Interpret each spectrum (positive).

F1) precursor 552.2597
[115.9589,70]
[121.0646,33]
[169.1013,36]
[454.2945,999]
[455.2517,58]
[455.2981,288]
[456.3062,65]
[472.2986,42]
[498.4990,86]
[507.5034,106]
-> Ion C26H43NNaO8S+, likely [M+Na]+ of C26H43NO8S; structure open. Eluted at 4.7 min.

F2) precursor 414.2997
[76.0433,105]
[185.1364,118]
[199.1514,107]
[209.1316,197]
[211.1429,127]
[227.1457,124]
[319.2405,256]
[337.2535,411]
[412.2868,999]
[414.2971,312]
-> Composition C26H40NO3+; not identified further. May be an in-source fragment. Eluted at 4.8 min.

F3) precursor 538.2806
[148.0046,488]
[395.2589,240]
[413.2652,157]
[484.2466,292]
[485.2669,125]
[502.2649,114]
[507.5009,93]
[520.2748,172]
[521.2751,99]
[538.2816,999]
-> Composition C26H45NNaO7S+; not identified further. Eluted at 4.3 min.

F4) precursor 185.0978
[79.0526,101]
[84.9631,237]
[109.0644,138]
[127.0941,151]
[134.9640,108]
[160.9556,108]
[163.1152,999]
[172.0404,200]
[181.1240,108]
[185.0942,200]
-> By mass alone: 109.0644 C7H9O+. Eluted at 3.8 min.

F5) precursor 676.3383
[121.0643,264] (C8H9O+)
[126.0225,407] (C2H8NO3S+)
[192.0986,274]
[214.1612,289] (C12H24NS+)
[340.2776,255]
[429.1858,328]
[464.2919,999] (C30H40O4+•)
[482.2854,328] (C26H42O8+•)
[483.3032,358]
[500.3116,289] (C30H44O6+•)
-> Ion formula probably C32H54NO12S+. A better scan would help confirm this. Eluted at 4.4 min.
Candidates for C32H53NO12S [M+H]+, with the chance of each: CC(CCC(=O)NCCS(=O)(=O)O)C1CCC2C3CCC4CC(OC5OC(C(=O)O)C(O)C(O)C5O)CCC4(C)C3CC(O)C12C, p=0.14; CC(CCC(=O)NCCS(=O)(=O)O)C1CCC2C3CC(O)C4CC(OC5OC(C(=O)O)C(O)C(O)C5O)CCC4(C)C3CCC12C, p=0.06; CC(CCC(=O)NCCS(=O)(=O)O)C1CCC2C3C(O)CC4CC(OC5OC(C(=O)O)C(O)C(O)C5O)CCC4(C)C3CCC12C (in silico), p=0.03; not listed, p=0.77

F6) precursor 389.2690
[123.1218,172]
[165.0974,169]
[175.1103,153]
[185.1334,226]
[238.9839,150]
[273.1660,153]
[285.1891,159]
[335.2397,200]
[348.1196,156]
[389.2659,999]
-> Ion formula probably C24H37O4+. A better scan would help confirm this. Much of the strong signal is not assigned to this ion. Eluted at 5.8 min.

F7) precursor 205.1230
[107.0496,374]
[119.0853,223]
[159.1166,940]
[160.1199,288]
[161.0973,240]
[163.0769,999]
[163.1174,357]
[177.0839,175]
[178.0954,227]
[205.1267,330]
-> Ion formula probably C13H17O2+. A better scan would help confirm this. Eluted at 3.5 min.

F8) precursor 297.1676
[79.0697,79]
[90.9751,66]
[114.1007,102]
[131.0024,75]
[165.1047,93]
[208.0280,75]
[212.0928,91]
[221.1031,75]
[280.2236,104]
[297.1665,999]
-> Composition C14H26NaO5+; not identified further. This ion alone may not settle the call. Eluted at 4.5 min.

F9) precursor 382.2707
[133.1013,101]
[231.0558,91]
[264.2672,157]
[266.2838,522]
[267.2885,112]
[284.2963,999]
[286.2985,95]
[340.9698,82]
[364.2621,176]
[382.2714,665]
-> Ion formula probably C18H41NO5P+. Eluted at 6.6 min.

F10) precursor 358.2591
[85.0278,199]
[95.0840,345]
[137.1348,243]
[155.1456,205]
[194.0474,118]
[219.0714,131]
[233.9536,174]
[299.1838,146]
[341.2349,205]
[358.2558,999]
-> Ion formula probably C19H36NO5+. A better scan would help confirm this. Much of the strong signal is not assigned to this ion. Eluted at 4.5 min.

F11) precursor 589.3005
[164.0707,72] (C9H10NO2+)
[225.8587,73]
[297.1264,166] (C22H17O+)
[298.1220,88] (C21H16NO+)
[343.1651,999] (C19H23N2O4+)
[344.1676,208]
[464.2207,136] (C31H30NO3+ (loss of C2H11N3O3))
[465.2242,129] (C26H31N3O5+•)
[587.2814,78]
[589.2971,485] (C33H41N4O6+ (precursor))
-> Tentatively C=CC1=C(C)C(CC2=NC(=Cc3[nH]c(CC4NC(=O)C(C)=C4CC)c(C)c3CCC(=O)O)C(CCC(=O)O)=C2C)NC1=O (C33H40N4O6, [M+H]+). A better scan would help confirm this. Eluted at 3.8 min.
Candidates for C33H40N4O6 [M+H]+, with the chance of each: C=CC1=C(C)C(CC2=NC(=Cc3[nH]c(CC4NC(=O)C(C)=C4CC)c(C)c3CCC(=O)O)C(CCC(=O)O)=C2C)NC1=O, p=0.50; not listed, p=0.50

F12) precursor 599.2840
[239.1210,319]
[241.1331,207] (C15H17N2O+)
[255.1083,154] (C10H15N4O4+)
[267.1140,269]
[296.1406,165] (C19H20O3+•)
[299.1378,999] (C17H19N2O3+)
[300.1385,346]
[328.9902,148]
[582.2463,307]
[599.2817,893] (C34H39N4O6+ (precursor))
-> Ion formula probably C34H39N4O6+. A better scan would help confirm this. Eluted at 4.0 min.
Candidates for C34H38N4O6 [M+H]+, with the chance of each: C=CC1=C(C)C(=O)NC1=Cc1[nH]c(C(C)c2[nH]c(C=C3NC(=O)C(C)=C3C=C)c(C)c2CCC(=O)O)c(CCC(=O)O)c1C, p=0.04; CN1CCC23c4c5ccc(O)c4OC2C(=NN=C2CCC4(O)C6Cc7ccc(O)c8c7C4(CCN6C)C2O8)CCC3(O)C1C5, p=0.03; C=CC1=C(C)C(=O)NC1=Cc1[nH]c(Cc2[nH]c(C=C3NC(=O)C(C)=C3C=C)c(C)c2CCC(=O)OC)c(CCC(=O)O)c1C, p=0.03; C=CC1=C(C)C(=Cc2[nH]c(Cc3[nH]c(C=C4NC(=O)C(C)=C4C=C)c(C)c3CCC(=O)OC)c(CCC(=O)O)c2C)NC1=O, p=0.03; C=CC1=C(C)C(=Cc2[nH]c(Cc3[nH]c(C=C4NC(=O)C(C)=C4C=C)c(C)c3CCC(=O)O)c(CCC(=O)OC)c2C)NC1=O, p=0.03; not listed, p=0.84

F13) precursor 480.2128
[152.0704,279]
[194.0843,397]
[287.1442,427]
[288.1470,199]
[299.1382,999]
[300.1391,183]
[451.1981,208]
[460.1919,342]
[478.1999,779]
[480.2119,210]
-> Ion formula probably C26H30N3O6+. Eluted at 5.7 min.

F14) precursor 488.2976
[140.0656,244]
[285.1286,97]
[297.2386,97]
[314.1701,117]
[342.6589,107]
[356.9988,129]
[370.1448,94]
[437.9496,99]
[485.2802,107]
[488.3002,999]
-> Unknown. Eluted at 4.2 min.

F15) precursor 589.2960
[149.1300,74]
[170.0168,84]
[177.1099,89]
[301.1625,182]
[343.1682,229]
[413.2675,999] (C26H37O4+ (loss of C4H9NaO6))
[414.2697,172]
[541.1185,74]
[552.2816,81]
[570.5393,103]
-> Ion formula probably C30H46NaO10+. This ion alone may not settle the call. Eluted at 5.0 min.

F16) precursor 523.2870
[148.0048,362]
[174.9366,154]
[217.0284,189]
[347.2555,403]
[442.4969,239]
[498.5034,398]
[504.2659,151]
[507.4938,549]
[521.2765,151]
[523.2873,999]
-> Ion formula probably C26H44NaO9+. A better scan would help confirm this. Much of the strong signal is not assigned to this ion. Eluted at 5.0 min.

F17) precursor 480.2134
[152.0719,203]
[194.0787,400]
[279.1919,122]
[287.1391,555] (C16H19N2O3+ (loss of C10H11NO3))
[292.0907,141]
[299.1408,999] (C20H17N3+•)
[300.1576,137]
[445.1609,115]
[461.3145,113]
[480.2132,473] (C26H30N3O6+ (precursor))
-> Ion formula probably C26H30N3O6+. A better scan would help confirm this. Eluted at 6.1 min.

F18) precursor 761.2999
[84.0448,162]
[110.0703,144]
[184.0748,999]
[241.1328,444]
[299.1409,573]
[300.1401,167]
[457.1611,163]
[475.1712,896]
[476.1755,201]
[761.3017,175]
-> No confident match or formula. Eluted at 6.1 min.

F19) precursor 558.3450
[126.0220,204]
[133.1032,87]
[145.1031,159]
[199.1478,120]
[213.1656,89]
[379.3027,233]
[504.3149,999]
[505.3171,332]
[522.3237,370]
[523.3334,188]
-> Composition C29H52NO7S+; not identified further. Eluted at 5.3 min.

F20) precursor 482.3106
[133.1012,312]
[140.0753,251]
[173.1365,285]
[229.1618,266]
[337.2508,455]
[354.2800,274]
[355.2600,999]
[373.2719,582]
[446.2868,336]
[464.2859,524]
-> By mass alone: 133.1012 C10H13+. Eluted at 4.5 min.

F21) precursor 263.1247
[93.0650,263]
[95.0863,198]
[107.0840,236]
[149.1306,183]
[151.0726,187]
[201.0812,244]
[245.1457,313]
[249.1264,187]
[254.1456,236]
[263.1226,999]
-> Unknown. Eluted at 5.7 min.

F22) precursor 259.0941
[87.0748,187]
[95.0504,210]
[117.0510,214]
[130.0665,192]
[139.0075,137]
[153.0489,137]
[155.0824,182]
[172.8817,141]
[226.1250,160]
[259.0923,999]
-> Ion formula probably C13H16NaO4+. This ion alone may not settle the call. Eluted at 3.7 min.

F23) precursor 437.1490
[153.0687,145] (C12H9+)
[180.0800,291] (C13H10N+)
[190.0652,319] (C14H8N+)
[192.0695,116] (C12H13Cl+•)
[206.0798,185] (C6H13ClN5O+)
[207.0899,999]
[208.0924,232]
[235.0987,757] (C13H16ClN2+)
[236.0943,162] (C12H15ClN3+)
[437.1453,303] (C22H22ClN6O2+ (precursor))
-> Tentatively Losartan carboxylic acid, CCCCc1nc(Cl)c(C(=O)O)n1Cc1ccc(-c2ccccc2-c2nn[nH]n2)cc1 (C22H21ClN6O2, [M+H]+). Eluted at 5.3 min.
Candidates for C22H21ClN6O2 [M+H]+, with the chance of each: Losartan carboxylic acid, CCCCc1nc(Cl)c(C(=O)O)n1Cc1ccc(-c2ccccc2-c2nn[nH]n2)cc1, p=0.65; not listed, p=0.35

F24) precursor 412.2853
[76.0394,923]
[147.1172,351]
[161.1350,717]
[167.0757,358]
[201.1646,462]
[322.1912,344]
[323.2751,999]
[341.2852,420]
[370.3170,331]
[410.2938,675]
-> Ion formula probably C26H38NO3+. A better scan would help confirm this. Much of the strong signal is not assigned to this ion. Eluted at 5.4 min.

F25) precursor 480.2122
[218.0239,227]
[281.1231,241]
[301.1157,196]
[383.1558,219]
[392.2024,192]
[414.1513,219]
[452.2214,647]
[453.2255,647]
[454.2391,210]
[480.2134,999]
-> Unassigned. Eluted at 3.8 min.

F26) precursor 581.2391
[211.1220,185] (C14H15N2+)
[225.1011,181] (C14H13N2O+)
[238.1121,280]
[253.1339,999] (C16H17N2O+)
[254.1405,120] (C16H18N2O+•)
[345.1495,293] (C26H19N+•)
[346.1485,105]
[435.1845,115] (C32H23N2+ (loss of CH10N2O6))
[508.2084,287] (C30H28N4O4+•)
[581.2414,720] (C33H33N4O6+ (precursor))
-> Ion formula probably C33H33N4O6+. This ion alone may not settle the call. Eluted at 6.3 min.

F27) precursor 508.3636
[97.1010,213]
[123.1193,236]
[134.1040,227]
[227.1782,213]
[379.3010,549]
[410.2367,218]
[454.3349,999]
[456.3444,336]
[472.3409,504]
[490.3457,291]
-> Ion formula probably C29H50NO6+. Eluted at 5.9 min.

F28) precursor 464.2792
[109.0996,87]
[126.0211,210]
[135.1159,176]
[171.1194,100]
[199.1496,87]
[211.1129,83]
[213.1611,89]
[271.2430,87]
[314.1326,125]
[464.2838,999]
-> Unknown. Eluted at 5.1 min.

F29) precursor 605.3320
[152.1045,196] (C7H12N4+•)
[194.1165,841] (C11H16NO2+)
[195.1198,233]
[243.1480,188] (C15H19N2O+)
[273.1617,192]
[301.1506,629] (C12H21N4O5+)
[315.1722,451] (C21H21N3+•)
[317.1858,999] (C18H25N2O3+)
[480.2448,481]
[605.3325,702] (C34H45N4O6+ (precursor))
-> Ion C34H45N4O6+, likely [M+H]+ of C34H44N4O6; structure open. A better scan would help confirm this. Eluted at 6.3 min.

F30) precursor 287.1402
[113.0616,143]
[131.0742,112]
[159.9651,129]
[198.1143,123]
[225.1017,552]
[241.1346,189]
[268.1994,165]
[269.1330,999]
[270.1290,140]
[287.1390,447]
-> Ion formula probably C16H19N2O3+. A better scan would help confirm this. Eluted at 4.0 min.

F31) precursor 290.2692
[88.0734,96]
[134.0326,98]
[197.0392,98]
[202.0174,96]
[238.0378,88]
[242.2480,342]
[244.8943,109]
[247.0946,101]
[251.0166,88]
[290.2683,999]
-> Ion formula probably C16H36NO3+. Eluted at 5.5 min.

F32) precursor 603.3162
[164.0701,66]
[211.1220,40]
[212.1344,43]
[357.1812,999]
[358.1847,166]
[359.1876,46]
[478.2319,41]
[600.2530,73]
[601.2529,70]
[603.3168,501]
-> Ion formula probably C34H43N4O6+. A better scan would help confirm this. Eluted at 4.2 min.

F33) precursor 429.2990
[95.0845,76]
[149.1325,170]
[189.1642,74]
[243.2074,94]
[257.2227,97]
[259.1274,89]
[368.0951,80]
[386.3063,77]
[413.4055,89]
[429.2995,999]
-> Ion formula probably C27H41O4+. A better scan would help confirm this. Eluted at 6.4 min.

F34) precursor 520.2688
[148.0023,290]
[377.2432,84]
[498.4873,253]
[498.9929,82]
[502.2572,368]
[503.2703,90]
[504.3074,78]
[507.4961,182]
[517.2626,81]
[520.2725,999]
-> Precursor loses H2O to 502.2572. Eluted at 4.6 min.

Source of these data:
Source: Homo sapiens
MS platform: maXis 4G
Study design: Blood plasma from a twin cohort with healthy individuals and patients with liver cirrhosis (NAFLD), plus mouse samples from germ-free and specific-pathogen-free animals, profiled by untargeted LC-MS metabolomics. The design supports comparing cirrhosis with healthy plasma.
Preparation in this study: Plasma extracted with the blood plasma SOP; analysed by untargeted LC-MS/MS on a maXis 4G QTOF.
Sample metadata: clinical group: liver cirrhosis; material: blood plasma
Title: Nobel twin study blood plasma
